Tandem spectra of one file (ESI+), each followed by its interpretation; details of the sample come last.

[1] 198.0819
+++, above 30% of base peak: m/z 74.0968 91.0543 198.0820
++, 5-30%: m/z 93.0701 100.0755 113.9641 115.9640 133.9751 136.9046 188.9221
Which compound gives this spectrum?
Formula: undetermined. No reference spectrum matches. Observed at 205 s.

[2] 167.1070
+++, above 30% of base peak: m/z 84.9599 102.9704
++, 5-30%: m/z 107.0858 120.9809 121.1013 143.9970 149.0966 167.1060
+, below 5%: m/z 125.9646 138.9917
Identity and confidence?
Ion formula probably C10H15O2+. Some main peaks are unassigned, so the spectrum may be mixed. Observed at 209 s.

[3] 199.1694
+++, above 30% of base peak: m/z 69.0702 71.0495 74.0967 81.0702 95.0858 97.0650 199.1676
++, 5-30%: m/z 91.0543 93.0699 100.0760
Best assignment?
Formula: undetermined. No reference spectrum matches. Observed at 211 s.

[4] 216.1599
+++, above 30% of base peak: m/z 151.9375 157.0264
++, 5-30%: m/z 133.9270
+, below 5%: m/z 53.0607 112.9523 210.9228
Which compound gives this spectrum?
Ion formula probably C11H22NO3+. This ion alone may not settle the call. Some main peaks are unassigned, so the spectrum may be mixed. Observed at 214 s.

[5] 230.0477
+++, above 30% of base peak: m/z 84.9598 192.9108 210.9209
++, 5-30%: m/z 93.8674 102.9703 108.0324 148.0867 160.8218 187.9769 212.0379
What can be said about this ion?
Reads as inorganic or metal-containing ion. Estimated probability 0.80. Observed at 216 s.

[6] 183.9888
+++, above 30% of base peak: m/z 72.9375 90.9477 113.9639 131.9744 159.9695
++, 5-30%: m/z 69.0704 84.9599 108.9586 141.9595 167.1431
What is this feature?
Reads as inorganic or metal-containing ion. Estimated probability 0.80. Observed at 218 s.

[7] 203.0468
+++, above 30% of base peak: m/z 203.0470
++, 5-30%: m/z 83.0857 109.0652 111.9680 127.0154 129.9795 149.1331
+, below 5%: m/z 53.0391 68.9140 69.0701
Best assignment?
Candidate ion formulas, none certain: C8H12O4P+, score 0.51. Top candidate: [M+H]+ of C8H11O4P. Assuming C8H12O4P+: assigned ions: 127.0154 C2H8O4P+, 109.0652 C7H9O+, 83.0857 C6H11+, 69.0701 C5H9+, 53.0391 C4H5+. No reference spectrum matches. Observed at 218 s.

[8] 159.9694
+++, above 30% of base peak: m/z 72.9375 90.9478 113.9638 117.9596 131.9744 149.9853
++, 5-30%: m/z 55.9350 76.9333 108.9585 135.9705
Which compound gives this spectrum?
Reads as inorganic or metal-containing ion. Estimated probability 0.80. Observed at 222 s.

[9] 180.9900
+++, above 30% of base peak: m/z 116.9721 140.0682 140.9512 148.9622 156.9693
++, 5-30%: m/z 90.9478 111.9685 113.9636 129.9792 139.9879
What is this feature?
Reads as inorganic or metal-containing ion. Estimated probability 0.80. Observed at 226 s.

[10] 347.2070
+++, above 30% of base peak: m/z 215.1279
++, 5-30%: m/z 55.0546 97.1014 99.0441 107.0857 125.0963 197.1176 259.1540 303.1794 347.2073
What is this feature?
Likely formula C17H30O7 ([M+H]+, ion C17H31O7+). Estimated probability 0.86. Observed at 228 s.
Structure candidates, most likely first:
  1,4,7,10,13-pentaoxacyclodocosane-14,22-dione, O=C1CCCCCCCC(=O)OCCOCCOCCOCCO1 as [M+H]+, p=48%
  bis[2-(2-hydroxyethoxy)ethyl] nonanedioate, O=C(CCCCCCCC(=O)OCCOCCO)OCCOCCO as [M+H-H2O]+, p=10%
  not listed, p=42%
Fragment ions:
  55.0546 = C4H7+
  97.1014 = C7H13+
  99.0441 = C5H7O2+
  107.0857 = C8H11+
  125.0963 = C8H13O+
  197.1176 = C11H17O3+
  215.1279 = C11H19O4+
  259.1540 = C13H23O5+ (C4H8O2 lost)
  347.2073 = C17H31O7+ (precursor)

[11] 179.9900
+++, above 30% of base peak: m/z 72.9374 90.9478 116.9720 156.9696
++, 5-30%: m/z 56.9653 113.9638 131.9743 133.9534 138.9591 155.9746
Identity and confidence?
Reads as inorganic or metal-containing ion. Estimated probability 0.80. Observed at 228 s.

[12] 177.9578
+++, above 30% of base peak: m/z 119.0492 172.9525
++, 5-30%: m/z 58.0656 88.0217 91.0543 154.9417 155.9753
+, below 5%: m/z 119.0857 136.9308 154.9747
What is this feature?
Formula: undetermined. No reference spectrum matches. Observed at 229 s.

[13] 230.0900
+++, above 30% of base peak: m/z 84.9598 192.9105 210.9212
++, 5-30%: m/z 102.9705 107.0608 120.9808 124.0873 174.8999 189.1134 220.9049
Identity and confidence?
Formula: undetermined. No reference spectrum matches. Observed at 231 s.

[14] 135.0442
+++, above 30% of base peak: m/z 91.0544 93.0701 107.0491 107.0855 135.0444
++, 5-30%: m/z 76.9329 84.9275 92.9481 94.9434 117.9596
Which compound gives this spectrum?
Ion formula C8H7O2+; adduct and structure open. Observed at 236 s.

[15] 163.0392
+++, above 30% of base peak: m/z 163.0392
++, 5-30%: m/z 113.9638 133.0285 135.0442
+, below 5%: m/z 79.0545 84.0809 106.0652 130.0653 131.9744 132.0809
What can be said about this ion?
Neutral losses: CO to 135.0442, CH2O to 133.0285. Formula: undetermined. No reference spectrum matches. Observed at 236 s.

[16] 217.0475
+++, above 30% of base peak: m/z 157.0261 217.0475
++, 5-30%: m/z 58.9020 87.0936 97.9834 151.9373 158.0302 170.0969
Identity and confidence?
Neutral losses: C2H4O2 to 157.0261. Candidate ion formulas, none certain: C5H14O7P+, score 0.22. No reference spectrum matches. Observed at 236 s.

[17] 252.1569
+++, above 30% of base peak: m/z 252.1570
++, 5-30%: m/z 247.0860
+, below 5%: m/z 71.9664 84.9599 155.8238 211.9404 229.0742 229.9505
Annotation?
Ion formula probably C12H23NNaO3+. This ion alone may not settle the call. Observed at 238 s.

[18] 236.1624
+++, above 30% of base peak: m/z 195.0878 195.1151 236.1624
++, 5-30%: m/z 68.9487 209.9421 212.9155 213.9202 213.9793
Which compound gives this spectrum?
Ion formula probably C12H23NNaO2+. This ion alone may not settle the call. Observed at 241 s.

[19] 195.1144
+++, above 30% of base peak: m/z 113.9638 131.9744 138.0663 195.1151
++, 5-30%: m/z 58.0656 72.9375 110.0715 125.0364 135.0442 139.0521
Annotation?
Ion formula probably C8H20O3P+. This spectrum alone may not be enough to confirm it. Observed at 243 s.

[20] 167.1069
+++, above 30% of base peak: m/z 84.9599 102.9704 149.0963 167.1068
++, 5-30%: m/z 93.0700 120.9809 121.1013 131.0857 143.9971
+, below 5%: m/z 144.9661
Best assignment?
Ion formula probably C10H15O2+. This ion alone may not settle the call. Some main peaks are unassigned, so the spectrum may be mixed. Observed at 245 s.

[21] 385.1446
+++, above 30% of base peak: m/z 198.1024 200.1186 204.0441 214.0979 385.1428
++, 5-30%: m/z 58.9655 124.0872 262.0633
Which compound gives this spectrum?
Likely formula C18H20N6O2S ([M+H]+, ion C18H21N6O2S+). Likely class: Benzene and substituted derivatives. Estimated probability 0.98. Observed at 250 s.
Structure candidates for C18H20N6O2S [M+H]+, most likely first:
  Cc1cc(C)nc(Nc2ccc(S(=O)(=O)Nc3nc(C)cc(C)n3)cc2)n1 (in silico), p=23%
  not listed, p=77%
Fragment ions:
  124.0872 = C6H10N3+
  200.1186 = C12H14N3+
  214.0979 = C12H12N3O+
  385.1428 = C18H21N6O2S+ (precursor)

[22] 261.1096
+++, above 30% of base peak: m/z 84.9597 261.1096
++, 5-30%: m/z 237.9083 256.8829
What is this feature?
Reads as inorganic or metal-containing ion. Estimated probability 0.80. Observed at 250 s.

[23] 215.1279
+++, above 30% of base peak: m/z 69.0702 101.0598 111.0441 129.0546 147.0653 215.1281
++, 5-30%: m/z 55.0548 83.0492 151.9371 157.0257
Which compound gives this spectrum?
Likely formula C11H18O4 ([M+H]+, ion C11H19O4+). Estimated probability 0.86. Observed at 254 s.
Structure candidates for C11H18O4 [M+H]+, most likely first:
  3,3-dimethyl-1,5-dioxacycloundecane-6,11-dione, CC1(C)COC(=O)CCCCC(=O)OC1, p=18%
  1,7-dioxacyclotridecane-8,13-dione, O=C1CCCCC(=O)OCCCCCO1, p=15%
  not listed, p=67%
Fragment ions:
  55.0548 = C4H7+
  69.0702 = C5H9+
  83.0492 = C5H7O+
  101.0598 = C5H9O2+
  111.0441 = C6H7O2+
  129.0546 = C6H9O3+ (C5H10O lost)
  147.0653 = C6H11O4+ (C5H8 lost)
  215.1281 = C11H19O4+ (precursor)

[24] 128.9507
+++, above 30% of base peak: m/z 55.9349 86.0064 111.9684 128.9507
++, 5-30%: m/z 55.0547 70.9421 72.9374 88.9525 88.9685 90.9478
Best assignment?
Reads as inorganic or metal-containing ion. Estimated probability 0.80. Observed at 255 s.

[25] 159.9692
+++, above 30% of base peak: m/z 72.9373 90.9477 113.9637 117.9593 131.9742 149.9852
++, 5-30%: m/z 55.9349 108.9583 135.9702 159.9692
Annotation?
Reads as inorganic or metal-containing ion. Estimated probability 0.80. Observed at 255 s.

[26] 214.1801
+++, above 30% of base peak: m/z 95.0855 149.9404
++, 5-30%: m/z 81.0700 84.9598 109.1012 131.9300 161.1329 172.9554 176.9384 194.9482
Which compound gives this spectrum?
Likely formula C12H20O2 ([M+NH4]+, ion C12H24NO2+). Some main peaks are unassigned, so the spectrum may be mixed. Observed at 256 s.

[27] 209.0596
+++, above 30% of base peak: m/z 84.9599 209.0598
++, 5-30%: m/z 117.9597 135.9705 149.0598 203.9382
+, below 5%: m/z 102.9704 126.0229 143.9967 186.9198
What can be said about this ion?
Likely calcium adduct ion: CaC8H13N2O2+. Estimated probability 0.55. Observed at 257 s.

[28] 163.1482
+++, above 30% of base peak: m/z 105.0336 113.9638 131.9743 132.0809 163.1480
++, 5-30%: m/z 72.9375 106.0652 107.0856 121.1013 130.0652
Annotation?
Neutral losses: C3H6 to 121.1013, C4H8 to 107.0856. Formula: undetermined. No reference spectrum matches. Observed at 260 s.

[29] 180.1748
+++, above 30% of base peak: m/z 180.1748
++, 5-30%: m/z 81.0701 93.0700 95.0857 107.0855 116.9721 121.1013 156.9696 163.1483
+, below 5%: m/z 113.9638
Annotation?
Ion formula C12H22N+; adduct and structure open. Possibly formed in the source. Estimated probability 1.00. Observed at 261 s.
Fragment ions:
  81.0701 = C6H9+ (C6H13N lost)
  93.0700 = C7H9+ (C5H13N lost)
  95.0857 = C7H11+ (C5H11N lost)
  107.0855 = C8H11+ (C4H11N lost)
  121.1013 = C9H13+ (C3H9N lost)
  163.1483 = C12H19+ (NH3 lost)
  180.1748 = C12H22N+ (precursor)

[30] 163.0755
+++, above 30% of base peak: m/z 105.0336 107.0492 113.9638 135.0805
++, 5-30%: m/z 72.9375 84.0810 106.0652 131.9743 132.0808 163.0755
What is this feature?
Ion formula C10H11O2+; adduct and structure open. This scan alone may not settle the call. Estimated probability 0.92. Observed at 262 s.
Structure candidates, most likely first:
  3-hydroxypropyl benzoate, O=C(OCCCO)c1ccccc1 as [M+H-H2O]+, p=4%
  Benzoylacetone, CC(=O)CC(=O)c1ccccc1 as [M+H]+, p=4%
  Allyl benzoate, C=CCOC(=O)c1ccccc1 as [M+H]+, p=3%
  not listed, p=89%
Fragment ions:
  105.0336 = C7H5O+ (C3H6O lost)
  107.0492 = C7H7O+ (C3H4O lost)
  135.0805 = C9H11O+ (CO lost)
  163.0755 = C10H11O2+ (precursor)

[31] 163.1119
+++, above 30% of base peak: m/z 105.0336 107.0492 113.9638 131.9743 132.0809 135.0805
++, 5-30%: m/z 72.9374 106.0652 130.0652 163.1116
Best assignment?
Neutral losses: C2H4 to 135.0805, C4H8 to 107.0492. Formula: undetermined. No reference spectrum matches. Observed at 263 s.

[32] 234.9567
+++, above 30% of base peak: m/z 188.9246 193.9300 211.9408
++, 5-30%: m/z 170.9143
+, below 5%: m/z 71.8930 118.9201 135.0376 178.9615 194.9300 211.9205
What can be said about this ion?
Reads as inorganic or metal-containing ion. Estimated probability 0.80. Observed at 263 s.

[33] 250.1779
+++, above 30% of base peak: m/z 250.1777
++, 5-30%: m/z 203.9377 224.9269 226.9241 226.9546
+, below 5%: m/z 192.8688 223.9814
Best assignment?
Ion formula C13H25NNaO2+; adduct and structure open. This ion alone may not settle the call. Observed at 267 s.

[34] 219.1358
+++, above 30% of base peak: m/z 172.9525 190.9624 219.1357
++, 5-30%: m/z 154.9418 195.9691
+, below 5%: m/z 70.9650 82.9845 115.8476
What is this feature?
Ion formula probably C12H20NaO2+. This ion alone may not settle the call. Some main peaks are unassigned, so the spectrum may be mixed. Observed at 267 s.

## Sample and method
Mass spectrometer: Q Exactive
Preparation in this study: Bile acid standards analysed by reverse-phase C18 UHPLC on a Thermo Q Exactive in positive electrospray mode with MS/MS; sulfadimethoxine internal standard.
Method: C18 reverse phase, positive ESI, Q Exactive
Run type: standard
Title: ONR Primary Bile acids
Keywords: GNPS, Metabolomics, Bile acids
